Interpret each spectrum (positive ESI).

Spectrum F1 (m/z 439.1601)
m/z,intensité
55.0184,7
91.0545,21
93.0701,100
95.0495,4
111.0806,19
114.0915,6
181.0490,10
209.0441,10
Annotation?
Low-mass fragments fit 114.0915 C6H12NO+, 111.0806 C7H11O+, 93.0701 C7H9+, 91.0545 C7H7+, 55.0184 C3H3O+. Possible markers: 91.0545 (benzyl or tropylium). Formula: undetermined. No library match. RT = 3.1 min

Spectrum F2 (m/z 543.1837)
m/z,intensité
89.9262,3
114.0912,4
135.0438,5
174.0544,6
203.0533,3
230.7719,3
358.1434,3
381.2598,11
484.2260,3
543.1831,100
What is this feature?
Low-mass fragments fit 114.0912 C6H12NO+. Formula: undetermined. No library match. RT = 3.2 min

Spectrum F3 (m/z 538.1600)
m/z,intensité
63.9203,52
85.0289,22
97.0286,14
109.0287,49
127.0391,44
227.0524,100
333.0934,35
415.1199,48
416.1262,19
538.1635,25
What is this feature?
C23H30NaO13+; most likely C23H30O13 as [M+Na]+. No structure assigned. The selected precursor is its M+1 isotope peak. (p = 0.81). RT = 3.2 min

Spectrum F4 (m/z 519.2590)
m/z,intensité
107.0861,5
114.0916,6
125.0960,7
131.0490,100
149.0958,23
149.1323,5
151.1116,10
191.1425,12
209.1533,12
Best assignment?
Low-mass fragments fit 151.1116 C10H15O+, 149.1323 C11H17+, 131.0490 C9H7O+, 125.0960 C8H13O+, 114.0916 C6H12NO+. Formula: undetermined. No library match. RT = 3.6 min

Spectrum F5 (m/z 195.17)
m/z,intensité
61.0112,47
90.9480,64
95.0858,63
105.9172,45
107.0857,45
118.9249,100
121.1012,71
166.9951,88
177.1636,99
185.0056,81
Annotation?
Formula: undetermined. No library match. RT = 3.8 min

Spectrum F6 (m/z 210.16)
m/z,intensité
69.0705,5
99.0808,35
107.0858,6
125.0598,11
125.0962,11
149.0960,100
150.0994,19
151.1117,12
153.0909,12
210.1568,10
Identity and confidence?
Low-mass fragments fit 151.1117 C10H15O+, 149.0960 C10H13O+, 125.0962 C8H13O+, 107.0858 C8H11+, 99.0808 C6H11O+. Formula: undetermined. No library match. RT = 4.0 min

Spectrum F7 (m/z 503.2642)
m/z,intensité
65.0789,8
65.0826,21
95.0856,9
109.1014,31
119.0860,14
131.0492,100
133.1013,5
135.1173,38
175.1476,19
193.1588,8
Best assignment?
Low-mass fragments fit 135.1173 C10H15+, 133.1013 C10H13+, 119.0860 C9H11+, 109.1014 C8H13+, 95.0856 C7H11+. Formula: undetermined. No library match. RT = 4.1 min

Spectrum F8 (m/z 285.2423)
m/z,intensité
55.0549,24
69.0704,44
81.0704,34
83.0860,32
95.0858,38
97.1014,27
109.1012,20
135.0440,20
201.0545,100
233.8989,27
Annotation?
Low-mass fragments fit 109.1012 C8H13+, 97.1014 C7H13+, 95.0858 C7H11+, 83.0860 C6H11+, 81.0704 C6H9+, 69.0704 C5H9+. Formula: undetermined. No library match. RT = 4.6 min

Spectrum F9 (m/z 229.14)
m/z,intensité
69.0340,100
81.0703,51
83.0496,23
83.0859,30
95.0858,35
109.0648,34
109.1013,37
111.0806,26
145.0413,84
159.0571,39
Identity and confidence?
Formula: undetermined. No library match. RT = 4.9 min

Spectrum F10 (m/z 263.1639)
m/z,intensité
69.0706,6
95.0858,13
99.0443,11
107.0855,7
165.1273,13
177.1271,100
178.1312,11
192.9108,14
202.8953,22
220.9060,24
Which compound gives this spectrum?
Low-mass fragments fit 165.1273 C11H17O+, 107.0855 C8H11+, 99.0443 C5H7O2+, 95.0858 C7H11+. Formula: undetermined. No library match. RT = 4.9 min

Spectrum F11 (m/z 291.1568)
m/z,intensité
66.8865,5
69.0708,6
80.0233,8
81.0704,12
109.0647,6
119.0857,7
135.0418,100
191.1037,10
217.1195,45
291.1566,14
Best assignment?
Low-mass fragments fit 119.0857 C9H11+, 109.0647 C7H9O+, 81.0704 C6H9+. Formula: undetermined. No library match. RT = 5.8 min

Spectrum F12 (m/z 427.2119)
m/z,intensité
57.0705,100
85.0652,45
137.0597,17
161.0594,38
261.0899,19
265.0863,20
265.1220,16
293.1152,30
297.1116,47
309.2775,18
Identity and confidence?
Low-mass fragments fit 85.0652 C5H9O+. Formula: undetermined. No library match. RT = 6.3 min

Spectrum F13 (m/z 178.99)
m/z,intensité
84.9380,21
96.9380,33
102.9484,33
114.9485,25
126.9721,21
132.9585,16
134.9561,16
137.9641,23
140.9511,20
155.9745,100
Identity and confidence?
Reads as inorganic or metal-containing ion. (p = 0.80). RT = 6.3 min

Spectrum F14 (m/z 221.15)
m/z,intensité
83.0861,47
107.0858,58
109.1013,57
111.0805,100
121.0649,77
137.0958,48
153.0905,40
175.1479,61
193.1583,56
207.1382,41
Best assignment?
Possibly a dimer of the ion at 111.0805. Low-mass fragments fit 111.0805 C7H11O+, 109.1013 C8H13+, 83.0861 C6H11+. Formula: undetermined. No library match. RT = 6.3 min

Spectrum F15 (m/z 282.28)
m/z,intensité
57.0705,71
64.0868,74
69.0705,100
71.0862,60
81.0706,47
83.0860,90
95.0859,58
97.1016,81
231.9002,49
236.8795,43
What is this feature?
Low-mass fragments fit 97.1016 C7H13+, 95.0859 C7H11+, 83.0860 C6H11+, 71.0862 C5H11+, 69.0705 C5H9+. Formula: undetermined. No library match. RT = 6.4 min

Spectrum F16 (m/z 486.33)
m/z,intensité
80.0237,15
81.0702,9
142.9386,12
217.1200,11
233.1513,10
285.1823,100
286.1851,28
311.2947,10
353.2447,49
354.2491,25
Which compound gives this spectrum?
Low-mass fragments fit 81.0702 C6H9+. Formula: undetermined. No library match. RT = 6.7 min

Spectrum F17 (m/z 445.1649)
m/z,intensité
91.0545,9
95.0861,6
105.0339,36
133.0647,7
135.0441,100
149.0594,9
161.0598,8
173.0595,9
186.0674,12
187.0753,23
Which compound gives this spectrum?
Low-mass fragments fit 133.0647 C9H9O+, 95.0861 C7H11+, 91.0545 C7H7+. Formula: undetermined. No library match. RT = 6.8 min

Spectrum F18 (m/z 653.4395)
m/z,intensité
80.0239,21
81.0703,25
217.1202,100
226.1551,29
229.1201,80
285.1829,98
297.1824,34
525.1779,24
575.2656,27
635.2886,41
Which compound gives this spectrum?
Low-mass fragments fit 81.0703 C6H9+. Formula: undetermined. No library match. RT = 7.3 min

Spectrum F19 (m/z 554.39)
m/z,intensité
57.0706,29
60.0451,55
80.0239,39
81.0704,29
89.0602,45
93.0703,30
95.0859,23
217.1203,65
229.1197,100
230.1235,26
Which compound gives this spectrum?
Low-mass fragments fit 95.0859 C7H11+, 93.0703 C7H9+, 89.0602 C4H9O2+, 81.0704 C6H9+, 80.0239 C3H2N3+. Possible markers: 89.0602 (polyethylene glycol unit). Formula: undetermined. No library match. RT = 7.5 min

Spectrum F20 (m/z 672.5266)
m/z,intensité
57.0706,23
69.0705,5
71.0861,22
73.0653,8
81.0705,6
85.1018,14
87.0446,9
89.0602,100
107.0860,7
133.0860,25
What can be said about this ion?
Low-mass fragments fit 133.0860 C6H13O3+, 107.0860 C8H11+, 89.0602 C4H9O2+, 87.0446 C4H7O2+, 85.1018 C6H13+, 81.0705 C6H9+, 73.0653 C4H9O+, 71.0861 C5H11+, 69.0705 C5H9+. Possible markers: 133.0860 (polyethylene glycol unit), 89.0602 (polyethylene glycol unit). Formula: undetermined. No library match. RT = 7.5 min

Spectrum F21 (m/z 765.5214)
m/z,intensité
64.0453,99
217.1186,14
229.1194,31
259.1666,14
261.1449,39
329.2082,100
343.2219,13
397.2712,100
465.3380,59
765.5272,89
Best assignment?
Formula: undetermined. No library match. RT = 7.9 min

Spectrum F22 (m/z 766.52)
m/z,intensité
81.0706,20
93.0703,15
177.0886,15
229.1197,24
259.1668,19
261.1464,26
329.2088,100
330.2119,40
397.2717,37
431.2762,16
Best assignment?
Low-mass fragments fit 93.0703 C7H9+. Formula: undetermined. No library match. RT = 7.9 min

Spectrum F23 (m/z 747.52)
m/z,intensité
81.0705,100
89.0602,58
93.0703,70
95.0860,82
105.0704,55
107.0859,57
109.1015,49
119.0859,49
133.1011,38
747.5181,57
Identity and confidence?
Low-mass fragments fit 133.1011 C10H13+, 119.0859 C9H11+, 109.1015 C8H13+, 107.0859 C8H11+, 105.0704 C8H9+, 95.0860 C7H11+, 93.0703 C7H9+, 89.0602 C4H9O2+, 81.0705 C6H9+. Possible markers: 89.0602 (polyethylene glycol unit). Formula: undetermined. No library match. RT = 7.9 min

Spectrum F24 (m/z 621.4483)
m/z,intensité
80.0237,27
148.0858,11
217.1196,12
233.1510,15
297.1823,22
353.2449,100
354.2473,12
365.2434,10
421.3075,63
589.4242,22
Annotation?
Formula: undetermined. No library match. RT = 8.0 min

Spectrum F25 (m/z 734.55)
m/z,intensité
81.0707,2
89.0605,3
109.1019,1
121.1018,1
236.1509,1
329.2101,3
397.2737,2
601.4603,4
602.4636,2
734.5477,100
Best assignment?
Low-mass fragments fit 121.1018 C9H13+. Formula: undetermined. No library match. RT = 8.8 min

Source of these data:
Species: Euphorbiaceae
MS platform: Q-Exactive Plus
Preparation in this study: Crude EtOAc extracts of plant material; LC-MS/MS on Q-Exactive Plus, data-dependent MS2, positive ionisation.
Material: plant crude extract
Extract: ethyl acetate
Method: Q-Exactive Plus, ddMS2, positive mode
Setting: New Caledonia
Data set: New Caledonian Euphorbiaceae part2
